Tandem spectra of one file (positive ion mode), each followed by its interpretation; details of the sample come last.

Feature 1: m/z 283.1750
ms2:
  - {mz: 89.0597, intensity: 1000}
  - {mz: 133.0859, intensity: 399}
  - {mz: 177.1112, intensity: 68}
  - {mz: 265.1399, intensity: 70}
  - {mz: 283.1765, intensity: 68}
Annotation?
[M+H]+ of C12H26O7, probably Hexaethylene glycol, OCCOCCOCCOCCOCCOCCO. Likely class: Organooxygen compounds. RT = 1.5 min.
Peak assignments: m/z 283.1765 precursor; m/z 177.1112 C8H17O4+ (piece *CCOCCOCCOCCO); m/z 133.0859 C6H13O3+ (piece *CCOCCOCCO); m/z 89.0597 C4H9O2+ (piece *CCOCCO)
Ranked candidates for C12H26O7 [M+H]+: Hexaethylene glycol, OCCOCCOCCOCCOCCOCCO (0.82); something else (0.18)

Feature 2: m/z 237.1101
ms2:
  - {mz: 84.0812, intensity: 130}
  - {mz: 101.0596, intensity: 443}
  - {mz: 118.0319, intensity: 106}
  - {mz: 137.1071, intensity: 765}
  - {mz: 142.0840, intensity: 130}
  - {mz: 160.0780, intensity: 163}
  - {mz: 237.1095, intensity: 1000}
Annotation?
Small ions: 101.0596 C5H9O2+. RT = 1.5 min

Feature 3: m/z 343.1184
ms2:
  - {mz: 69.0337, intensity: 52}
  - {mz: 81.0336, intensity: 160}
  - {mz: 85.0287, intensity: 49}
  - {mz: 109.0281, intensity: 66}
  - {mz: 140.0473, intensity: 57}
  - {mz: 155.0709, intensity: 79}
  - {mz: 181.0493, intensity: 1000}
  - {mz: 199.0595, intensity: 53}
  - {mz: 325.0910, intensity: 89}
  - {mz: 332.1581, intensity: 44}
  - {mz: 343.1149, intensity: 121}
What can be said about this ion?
Small ions: 109.0281 C6H5O2+, 81.0336 C5H5O+, 69.0337 C4H5O+. RT = 1.6 min

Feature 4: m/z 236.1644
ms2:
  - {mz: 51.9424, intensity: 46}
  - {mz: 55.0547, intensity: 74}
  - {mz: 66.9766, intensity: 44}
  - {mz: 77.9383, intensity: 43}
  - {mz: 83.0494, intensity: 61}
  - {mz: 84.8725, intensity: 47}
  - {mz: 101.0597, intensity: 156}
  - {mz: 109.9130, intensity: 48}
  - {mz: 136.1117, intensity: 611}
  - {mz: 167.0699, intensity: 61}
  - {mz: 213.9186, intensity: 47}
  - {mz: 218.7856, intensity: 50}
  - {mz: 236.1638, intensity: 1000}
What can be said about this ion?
Tentative composition C14H22NO2+. This ion alone may not settle the call. RT = 1.7 min.
Peak assignments: m/z 236.1638 precursor; m/z 136.1117 C9H14N+; m/z 101.0597 C5H9O2+; m/z 83.0494 C5H7O+; m/z 55.0547 C4H7+

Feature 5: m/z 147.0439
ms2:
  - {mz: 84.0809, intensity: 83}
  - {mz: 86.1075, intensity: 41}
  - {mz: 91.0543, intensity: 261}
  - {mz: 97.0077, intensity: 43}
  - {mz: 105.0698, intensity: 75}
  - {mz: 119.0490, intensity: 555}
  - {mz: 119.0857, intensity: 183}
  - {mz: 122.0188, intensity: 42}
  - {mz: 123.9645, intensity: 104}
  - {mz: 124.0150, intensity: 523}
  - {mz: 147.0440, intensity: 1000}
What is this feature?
Precursor loses CO to 119.0490. Small ions: 91.0543 C7H7+, 84.0809 C5H10N+. Often a marker: 91.0543 (benzyl or tropylium); isomers are possible. RT = 1.7 min

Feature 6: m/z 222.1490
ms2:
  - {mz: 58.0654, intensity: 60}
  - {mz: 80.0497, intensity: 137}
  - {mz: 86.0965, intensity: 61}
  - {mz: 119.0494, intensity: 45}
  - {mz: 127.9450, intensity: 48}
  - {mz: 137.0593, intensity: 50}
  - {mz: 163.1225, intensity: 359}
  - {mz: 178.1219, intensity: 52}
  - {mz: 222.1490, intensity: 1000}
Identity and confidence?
Tentative composition C13H20NO2+. RT = 1.8 min

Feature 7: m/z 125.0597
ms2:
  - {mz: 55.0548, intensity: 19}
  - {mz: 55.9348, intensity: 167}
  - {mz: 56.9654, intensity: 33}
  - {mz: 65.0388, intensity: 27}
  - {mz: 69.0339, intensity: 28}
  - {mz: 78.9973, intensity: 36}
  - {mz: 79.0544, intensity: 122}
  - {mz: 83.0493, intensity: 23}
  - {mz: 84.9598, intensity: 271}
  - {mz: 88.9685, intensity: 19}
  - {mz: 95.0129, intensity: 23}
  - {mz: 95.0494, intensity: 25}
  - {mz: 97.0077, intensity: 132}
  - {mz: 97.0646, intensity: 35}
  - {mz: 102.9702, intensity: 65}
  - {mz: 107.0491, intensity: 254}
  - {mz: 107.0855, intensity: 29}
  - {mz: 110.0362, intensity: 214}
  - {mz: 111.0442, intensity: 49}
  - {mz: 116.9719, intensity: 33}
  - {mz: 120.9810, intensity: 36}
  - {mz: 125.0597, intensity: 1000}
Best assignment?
The ion is C7H9O2+. RT = 1.8 min

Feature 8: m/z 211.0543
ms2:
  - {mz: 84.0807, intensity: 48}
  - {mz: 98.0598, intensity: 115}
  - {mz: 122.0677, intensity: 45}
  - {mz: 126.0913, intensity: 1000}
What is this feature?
Small ions: 98.0598 C5H8NO+. RT = 1.9 min

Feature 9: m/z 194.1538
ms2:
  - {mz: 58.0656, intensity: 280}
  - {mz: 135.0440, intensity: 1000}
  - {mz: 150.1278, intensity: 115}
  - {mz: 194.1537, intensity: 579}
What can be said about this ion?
Tentative composition C12H20NO+. RT = 1.9 min

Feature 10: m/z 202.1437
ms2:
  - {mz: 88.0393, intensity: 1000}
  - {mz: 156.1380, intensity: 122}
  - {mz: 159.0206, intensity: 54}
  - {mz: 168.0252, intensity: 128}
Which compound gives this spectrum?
Ion C10H20NO3+, likely [M+H]+ of C10H19NO3; structure open. Likely class: Carboxylic acids and derivatives. RT = 1.9 min.
Peak assignments: m/z 156.1380 C9H18NO+ loss of CH2O2; m/z 88.0393 C3H6NO2+

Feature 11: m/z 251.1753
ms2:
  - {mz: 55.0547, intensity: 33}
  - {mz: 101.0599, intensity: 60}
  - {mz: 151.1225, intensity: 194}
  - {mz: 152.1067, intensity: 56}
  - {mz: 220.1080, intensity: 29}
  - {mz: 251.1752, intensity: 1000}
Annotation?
Ion C14H23N2O2+, likely [M+H]+ of C14H22N2O2; structure open. RT = 1.9 min.
Peak assignments: m/z 251.1752 precursor; m/z 152.1067 C9H14NO+ loss of C5H9NO; m/z 151.1225 C9H15N2+; m/z 101.0599 C5H9O2+; m/z 55.0547 C4H7+

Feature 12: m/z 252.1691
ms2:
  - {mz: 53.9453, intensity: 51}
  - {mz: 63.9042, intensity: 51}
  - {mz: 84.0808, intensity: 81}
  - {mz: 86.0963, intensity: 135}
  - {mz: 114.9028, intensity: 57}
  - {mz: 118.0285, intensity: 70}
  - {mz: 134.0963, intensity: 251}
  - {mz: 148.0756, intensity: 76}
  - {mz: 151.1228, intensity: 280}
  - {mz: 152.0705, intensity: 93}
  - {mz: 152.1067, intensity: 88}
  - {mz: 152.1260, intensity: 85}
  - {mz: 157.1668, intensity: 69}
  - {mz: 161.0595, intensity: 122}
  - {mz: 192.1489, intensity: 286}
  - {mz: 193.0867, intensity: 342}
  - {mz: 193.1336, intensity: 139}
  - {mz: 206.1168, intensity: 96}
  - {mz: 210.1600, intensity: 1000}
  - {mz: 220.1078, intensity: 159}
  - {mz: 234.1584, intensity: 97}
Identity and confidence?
Precursor loses C2H4O2 to 192.1489. Small ions: 152.1067 C9H14NO+, 152.0705 C8H10NO2+, 151.1228 C9H15N2+, 134.0963 C9H12N+, 86.0963 C5H12N+, 84.0808 C5H10N+. RT = 2.0 min

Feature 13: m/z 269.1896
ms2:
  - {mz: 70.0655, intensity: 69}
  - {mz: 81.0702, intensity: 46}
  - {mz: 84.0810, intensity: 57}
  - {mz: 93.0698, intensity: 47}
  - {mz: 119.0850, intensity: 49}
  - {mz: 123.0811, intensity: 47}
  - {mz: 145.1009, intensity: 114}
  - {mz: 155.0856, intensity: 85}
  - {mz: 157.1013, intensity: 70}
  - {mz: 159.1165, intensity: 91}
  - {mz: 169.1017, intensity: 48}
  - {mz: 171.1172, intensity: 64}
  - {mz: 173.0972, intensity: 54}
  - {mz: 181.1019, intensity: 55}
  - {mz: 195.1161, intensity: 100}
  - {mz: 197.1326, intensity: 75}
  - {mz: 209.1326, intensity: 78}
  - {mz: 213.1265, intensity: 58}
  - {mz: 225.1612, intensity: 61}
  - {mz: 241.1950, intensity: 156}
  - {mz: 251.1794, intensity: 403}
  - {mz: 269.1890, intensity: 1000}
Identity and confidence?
Precursor loses H2O to 251.1794, CO to 241.1950, C4H8 to 213.1265. Small ions: 171.1172 C13H15+, 159.1165 C12H15+, 157.1013 C12H13+, 155.0856 C12H11+, 145.1009 C11H13+, 119.0850 C9H11+, 93.0698 C7H9+, 81.0702 C6H9+. RT = 2.1 min

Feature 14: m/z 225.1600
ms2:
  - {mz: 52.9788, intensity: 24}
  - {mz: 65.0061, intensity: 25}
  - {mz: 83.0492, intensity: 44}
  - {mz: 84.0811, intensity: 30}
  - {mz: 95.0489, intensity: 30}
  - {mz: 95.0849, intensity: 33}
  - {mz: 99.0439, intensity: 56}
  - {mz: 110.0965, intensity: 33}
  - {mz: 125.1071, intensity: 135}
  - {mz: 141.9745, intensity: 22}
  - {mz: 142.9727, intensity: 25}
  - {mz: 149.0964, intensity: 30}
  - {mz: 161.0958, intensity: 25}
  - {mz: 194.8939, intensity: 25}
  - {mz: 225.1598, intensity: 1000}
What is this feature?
The ion is C12H21N2O2+. A better scan would help confirm this. RT = 2.1 min.
Peak assignments: m/z 225.1598 precursor; m/z 161.0958 C11H13O+ loss of CH8N2O; m/z 149.0964 C10H13O+ loss of C2H8N2O; m/z 125.1071 C7H13N2+; m/z 110.0965 C7H12N+; m/z 99.0439 C5H7O2+; m/z 95.0849 C7H11+; m/z 95.0489 C6H7O+; m/z 84.0811 C5H10N+; m/z 83.0492 C5H7O+

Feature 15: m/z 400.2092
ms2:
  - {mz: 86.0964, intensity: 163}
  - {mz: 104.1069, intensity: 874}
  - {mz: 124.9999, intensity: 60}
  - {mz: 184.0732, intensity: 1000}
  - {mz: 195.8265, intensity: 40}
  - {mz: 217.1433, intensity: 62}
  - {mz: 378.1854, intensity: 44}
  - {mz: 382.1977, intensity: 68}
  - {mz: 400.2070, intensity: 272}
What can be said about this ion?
A weak lead: LPC 8:0;O, C16H34NO8P, [M+H]+. RT = 2.2 min.
Peak assignments: m/z 400.2070 precursor; m/z 382.1977 C16H33NO7P+ loss of H2O; m/z 217.1433 C11H21O4+; m/z 184.0732 C5H15NO4P+; m/z 124.9999 C2H6O4P+; m/z 104.1069 C5H14NO+; m/z 86.0964 C5H12N+

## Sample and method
Source given for the study: environmental samples
Mass spectrometer: Q Exactive
Study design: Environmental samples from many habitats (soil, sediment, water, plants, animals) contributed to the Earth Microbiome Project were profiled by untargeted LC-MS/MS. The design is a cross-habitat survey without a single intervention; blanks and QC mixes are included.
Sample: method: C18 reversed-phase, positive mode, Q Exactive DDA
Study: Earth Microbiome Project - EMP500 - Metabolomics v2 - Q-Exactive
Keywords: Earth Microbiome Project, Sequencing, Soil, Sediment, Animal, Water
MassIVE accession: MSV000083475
